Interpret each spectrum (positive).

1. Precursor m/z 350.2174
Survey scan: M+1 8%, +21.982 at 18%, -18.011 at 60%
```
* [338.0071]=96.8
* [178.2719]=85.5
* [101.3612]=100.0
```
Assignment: Tentative composition C16H32NO7+. This ion alone may not settle the call. Some main peaks are unassigned, so the spectrum may be mixed. RT 4.3 min. CE 30.

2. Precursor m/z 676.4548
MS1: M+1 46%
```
* [586.3070]=2.9
* [438.9645]=3.0
* [184.0733]=100.0 C5H15NO4P+
* [145.1944]=2.6
* [86.6408]=2.2
```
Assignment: Tentative composition C35H67NO9P+. Class: Glycerophospholipids. Confidence 0.72. RT 4.3 min. CE 30.

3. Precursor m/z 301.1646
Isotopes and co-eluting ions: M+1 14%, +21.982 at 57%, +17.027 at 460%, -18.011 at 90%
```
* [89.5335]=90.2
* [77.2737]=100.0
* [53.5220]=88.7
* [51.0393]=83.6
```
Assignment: Tentative composition C15H25O6+. This ion alone may not settle the call. Some main peaks are unassigned, so the spectrum may be mixed. RT 4.3 min. CE 30.

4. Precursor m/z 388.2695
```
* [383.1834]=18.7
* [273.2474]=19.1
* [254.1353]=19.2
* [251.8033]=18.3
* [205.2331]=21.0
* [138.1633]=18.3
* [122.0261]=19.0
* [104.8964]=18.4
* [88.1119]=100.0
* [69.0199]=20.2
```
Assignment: Tentative composition C20H38NO6+. This scan alone may not settle the call. Some main peaks are unassigned, so the spectrum may be mixed. The spectrum may be mixed. RT 4.3 min. CE 30.

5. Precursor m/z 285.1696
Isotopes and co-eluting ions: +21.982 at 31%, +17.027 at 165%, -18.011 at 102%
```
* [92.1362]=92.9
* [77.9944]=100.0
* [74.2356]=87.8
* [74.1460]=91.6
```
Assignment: Tentative composition C15H25O5+. This ion alone may not settle the call. RT 4.3 min. CE 30.

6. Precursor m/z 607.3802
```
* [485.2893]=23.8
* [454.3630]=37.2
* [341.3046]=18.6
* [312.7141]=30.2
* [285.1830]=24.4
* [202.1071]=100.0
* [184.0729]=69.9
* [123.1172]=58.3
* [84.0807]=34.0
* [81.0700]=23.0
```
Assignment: Low-mass fragments fit 84.0807 C5H10N+, 81.0700 C6H9+. Possible markers: 84.0807 (lysine or pipecolate immonium). No formula scored well. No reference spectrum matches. The spectrum may be mixed. RT 4.3 min. CE 30.

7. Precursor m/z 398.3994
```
* [398.4001]=100.0 precursor
* [352.3577]=11.3 C23H46NO+ (loss of C2H6O)
* [298.3091]=29.2 C19H40NO+ (loss of C6H12O)
* [258.2794]=24.1 C16H36NO+ (loss of C9H16O)
* [157.0497]=45.5
* [111.0437]=26.8
* [98.0154]=5.6
* [88.1118]=9.4 C5H14N+
* [71.0856]=10.4 C5H11+
* [57.0700]=7.8 C4H9+
```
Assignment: Tentative composition C25H52NO2+. Confidence 0.81. The spectrum may be mixed. RT 4.3 min. CE 30.

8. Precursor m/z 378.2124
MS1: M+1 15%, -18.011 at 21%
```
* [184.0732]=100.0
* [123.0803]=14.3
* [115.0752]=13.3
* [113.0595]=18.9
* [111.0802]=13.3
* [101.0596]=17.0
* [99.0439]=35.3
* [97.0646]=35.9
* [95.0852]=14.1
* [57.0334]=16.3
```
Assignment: Low-mass fragments fit 123.0803 C8H11O+, 115.0752 C6H11O2+, 113.0595 C6H9O2+, 111.0802 C7H11O+, 101.0596 C5H9O2+, 99.0439 C5H7O2+, 97.0646 C6H9O+, 95.0852 C7H11+, 57.0334 C3H5O+. No formula scored well. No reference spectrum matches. RT 4.4 min. CE 30.

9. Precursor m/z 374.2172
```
* [169.0861]=62.2 C9H13O3+
* [123.0816]=54.2
* [88.1119]=100.0 C5H14N+
* [74.0963]=52.1 C4H12N+
* [69.0823]=47.1
* [57.0171]=58.3
```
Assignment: Tentative composition C18H32NO7+. This scan alone may not settle the call. Confidence 0.83. The spectrum may be mixed. RT 4.3 min. CE 30.

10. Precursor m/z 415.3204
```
* [405.0507]=15.3
* [179.1055]=15.4 C11H15O2+
* [119.0851]=100.0 C9H11+
* [59.0598]=16.6
```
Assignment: Tentative composition C27H43O3+. Confidence 0.72. The spectrum may be mixed. RT 4.3 min. CE 30.

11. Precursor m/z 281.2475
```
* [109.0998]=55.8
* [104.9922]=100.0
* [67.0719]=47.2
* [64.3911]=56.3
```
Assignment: Tentative composition C18H33O2+. This scan alone may not settle the call. Some main peaks are unassigned, so the spectrum may be mixed. The spectrum may be mixed. RT 4.3 min. CE 30.

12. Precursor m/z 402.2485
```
* [336.2305]=37.9
* [331.6633]=43.6
* [271.2254]=44.9 C16H31O3+ (loss of C4H5NO4)
* [204.1964]=39.2 C11H26NO2+ (loss of C9H10O5)
* [102.1278]=40.4 C6H16N+
* [88.1119]=100.0 C5H14N+
* [65.0527]=35.6
```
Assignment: Tentative composition C20H36NO7+. This scan alone may not settle the call. Confidence 0.83. The spectrum may be mixed. RT 4.3 min. CE 30.

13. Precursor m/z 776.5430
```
* [293.8954]=2.8
* [207.8886]=2.0
* [202.1078]=2.3
* [184.1685]=2.7
* [184.0732]=100.0 C5H15NO4P+
* [184.0524]=4.4
* [123.1170]=4.0
* [86.0963]=5.0 C5H12N+
```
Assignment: A weak lead: PS 35:1, C41H78NO10P, [M+H]+. Confidence 0.68. The spectrum may be mixed. RT 4.3 min. CE 30.

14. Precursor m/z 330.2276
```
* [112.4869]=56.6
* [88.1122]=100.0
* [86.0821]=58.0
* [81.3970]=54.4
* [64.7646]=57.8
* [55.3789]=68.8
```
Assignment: Tentative composition C17H32NO5+. This scan alone may not settle the call. Some main peaks are unassigned, so the spectrum may be mixed. The spectrum may be mixed. RT 4.3 min. CE 30.

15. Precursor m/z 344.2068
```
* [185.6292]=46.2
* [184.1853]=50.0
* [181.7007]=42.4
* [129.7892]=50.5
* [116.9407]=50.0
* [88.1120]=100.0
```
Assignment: Tentative composition C17H30NO6+. This ion alone may not settle the call. Some main peaks are unassigned, so the spectrum may be mixed. The spectrum may be mixed. RT 4.3 min. CE 30.

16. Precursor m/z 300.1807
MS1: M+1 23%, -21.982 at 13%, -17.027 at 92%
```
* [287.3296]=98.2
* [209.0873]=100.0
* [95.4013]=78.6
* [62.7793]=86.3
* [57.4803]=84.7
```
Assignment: Ion formula C15H26NO5+; adduct and structure open. This scan alone may not settle the call. Some main peaks are unassigned, so the spectrum may be mixed. RT 4.3 min. CE 30.

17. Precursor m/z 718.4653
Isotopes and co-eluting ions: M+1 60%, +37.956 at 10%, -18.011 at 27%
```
* [718.4665]=3.6 precursor
* [261.0417]=2.6
* [195.9266]=2.2
* [185.0760]=3.2
* [184.0732]=100.0 C5H15NO4P+
* [184.0523]=5.2
```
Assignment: Tentative composition C37H69NO10P+. This ion alone may not settle the call. Confidence 0.74. RT 4.3 min. CE 30.

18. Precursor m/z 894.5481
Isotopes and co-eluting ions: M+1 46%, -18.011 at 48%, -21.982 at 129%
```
* [835.4729]=2.2
* [711.4822]=2.5
* [216.1223]=2.3
* [185.0759]=2.7
* [184.0732]=100.0 C5H15NO4P+
* [124.9998]=2.4
* [123.1171]=2.2
```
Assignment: Tentative composition C48H81NO12P+. This scan alone may not settle the call. Confidence 0.70. RT 4.3 min. CE 30.

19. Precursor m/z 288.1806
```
* [227.2006]=29.9
* [141.8651]=14.1
* [113.0593]=14.0 C6H9O2+ (loss of C8H17NO3)
* [106.0860]=100.0 C4H12NO2+ (loss of C10H14O3)
* [97.0647]=15.8 C6H9O+ (loss of C8H17NO4)
* [88.0756]=33.2 C4H10NO+
```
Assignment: Ion formula C14H26NO5+; adduct and structure open. This scan alone may not settle the call. Confidence 0.96. The spectrum may be mixed. RT 4.3 min. CE 30.

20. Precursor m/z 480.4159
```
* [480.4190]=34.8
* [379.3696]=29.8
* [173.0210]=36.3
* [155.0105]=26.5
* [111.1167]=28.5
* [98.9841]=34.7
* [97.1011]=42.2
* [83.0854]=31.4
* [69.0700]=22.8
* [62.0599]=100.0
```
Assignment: Low-mass fragments fit 111.1167 C8H15+, 97.1011 C7H13+, 83.0854 C6H11+, 69.0700 C5H9+, 62.0599 C2H8NO+. No formula scored well. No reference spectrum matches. The spectrum may be mixed. RT 4.3 min. CE 30.

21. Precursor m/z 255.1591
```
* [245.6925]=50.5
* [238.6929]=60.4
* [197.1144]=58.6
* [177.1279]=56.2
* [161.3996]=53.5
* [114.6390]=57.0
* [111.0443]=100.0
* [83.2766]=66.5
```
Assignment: Tentative composition C14H23O4+. Some main peaks are unassigned, so the spectrum may be mixed. The spectrum may be mixed. RT 4.3 min. CE 30.

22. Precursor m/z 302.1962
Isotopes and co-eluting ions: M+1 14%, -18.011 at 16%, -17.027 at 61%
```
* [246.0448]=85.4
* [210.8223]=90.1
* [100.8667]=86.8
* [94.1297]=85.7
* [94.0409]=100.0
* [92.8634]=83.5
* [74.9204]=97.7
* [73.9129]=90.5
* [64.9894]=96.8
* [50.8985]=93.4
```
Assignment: Tentative composition C15H28NO5+. Some main peaks are unassigned, so the spectrum may be mixed. RT 4.3 min. CE 30.

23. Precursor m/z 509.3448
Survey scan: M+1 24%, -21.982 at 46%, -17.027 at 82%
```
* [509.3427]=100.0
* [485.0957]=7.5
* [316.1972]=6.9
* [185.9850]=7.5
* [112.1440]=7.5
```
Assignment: Ion formula C27H50NaO7+; adduct and structure open. This ion alone may not settle the call. RT 4.3 min. CE 30.

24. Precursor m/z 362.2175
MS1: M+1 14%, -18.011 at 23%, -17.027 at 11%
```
* [226.7892]=37.1
* [157.0857]=47.3 C8H13O3+
* [99.0438]=100.0 C5H7O2+
* [95.0491]=37.1 C6H7O+
* [69.8801]=36.2
```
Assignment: C17H32NO7+; most likely C17H28O7 as [M+NH4]+. No structure assigned. This scan alone may not settle the call. Confidence 0.75. RT 4.4 min. CE 30.

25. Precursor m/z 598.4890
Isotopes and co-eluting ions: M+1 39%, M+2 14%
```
* [549.4327]=21.6
* [177.1121]=35.4
* [151.8302]=19.8
* [133.0862]=100.0
* [132.1425]=18.0
* [89.0598]=92.6
* [71.0855]=41.0 C5H11+
```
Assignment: Tentatively CCCCCCCCCCCCCCCOCCOCCOCCOCCOCCOCCOCCOCCO or a related isomer (C31H64O9, [M+NH4]+). Class: Organooxygen compounds. Confidence 0.57. RT 4.3 min. CE 30.
Candidates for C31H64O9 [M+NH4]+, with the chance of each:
  0.57 CCCCCCCCCCCCCCCOCCOCCOCCOCCOCCOCCOCCOCCO
  0.43 none of these

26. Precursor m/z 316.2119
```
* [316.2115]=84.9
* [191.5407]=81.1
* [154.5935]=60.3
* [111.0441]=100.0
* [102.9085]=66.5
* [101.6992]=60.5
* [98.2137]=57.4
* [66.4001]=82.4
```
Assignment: Tentative composition C16H30NO5+. This scan alone may not settle the call. Some main peaks are unassigned, so the spectrum may be mixed. The spectrum may be mixed. RT 4.3 min. CE 30.

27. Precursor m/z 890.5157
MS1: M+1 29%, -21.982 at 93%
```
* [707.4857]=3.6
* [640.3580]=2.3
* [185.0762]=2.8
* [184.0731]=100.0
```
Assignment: Tentative composition C46H78NNaO12P+. This ion alone may not settle the call. Confidence 0.61. RT 4.3 min. CE 30.

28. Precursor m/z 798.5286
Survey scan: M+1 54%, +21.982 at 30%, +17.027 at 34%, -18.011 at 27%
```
* [657.4710]=2.1
* [185.0767]=4.8
* [184.0732]=100.0 C5H15NO4P+
* [86.0965]=3.7
```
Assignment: C43H77NO10P+; most likely C43H76NO10P as [M+H]+. No structure assigned. Class: Glycerophospholipids. Confidence 0.87. RT 4.4 min. CE 30.
Candidates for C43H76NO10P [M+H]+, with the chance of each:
  0.15 CCCCCCCCCCCCCCC(=O)OCC(COP(=O)([O-])OCC[N+](C)(C)C)OC(=O)CCCC=CCC1C=CC(=O)C1C=CC(O)CCCCC
  0.07 CCCCCCCCCCCCCCC(=O)OC(COC(=O)CCCC=CCC1C=CC(=O)C1C=CC(O)CCCCC)COP(=O)([O-])OCC[N+](C)(C)C
  0.78 none of these

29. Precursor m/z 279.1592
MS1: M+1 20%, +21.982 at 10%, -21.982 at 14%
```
* [202.7961]=2.9
* [149.0231]=100.0 C8H5O3+ (loss of C8H18O)
* [87.0127]=2.7
* [69.0882]=3.0
* [63.9755]=2.6
* [57.0696]=2.7
```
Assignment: Tentatively Diisobutyl phthalate, CC(C)COC(=O)c1ccccc1C(=O)OCC(C)C or a related isomer (C16H22O4, [M+H]+). Class: Benzene and substituted derivatives. Confidence 0.52. RT 4.3 min. CE 30.
Candidates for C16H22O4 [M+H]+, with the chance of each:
  0.29 Diisobutyl phthalate, CC(C)COC(=O)c1ccccc1C(=O)OCC(C)C
  0.12 Dibutyl phthalate, CCCCOC(=O)c1ccccc1C(=O)OCCCC
  0.04 Octyl hydrogen phthalate, CCCCCCCCOC(=O)c1ccccc1C(=O)O
  0.03 2-Methyl butyl propyl phthalate, CCCOC(=O)c1ccccc1C(=O)OCC(C)CC
  0.52 none of these

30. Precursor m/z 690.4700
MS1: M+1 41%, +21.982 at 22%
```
* [690.4745]=2.7 precursor
* [185.0770]=2.7
* [184.0732]=100.0 C5H15NO4P+
* [86.0968]=3.2
```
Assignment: A weak lead: PC 28:2;O, C36H68NO9P, [M+H]+. Confidence 0.76. RT 4.3 min. CE 30.

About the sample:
Instrument: Thermo Orbitrap ID-X Tribrid
Method: positive mode lipidomics, C18
Run type: pooled QC
Sample: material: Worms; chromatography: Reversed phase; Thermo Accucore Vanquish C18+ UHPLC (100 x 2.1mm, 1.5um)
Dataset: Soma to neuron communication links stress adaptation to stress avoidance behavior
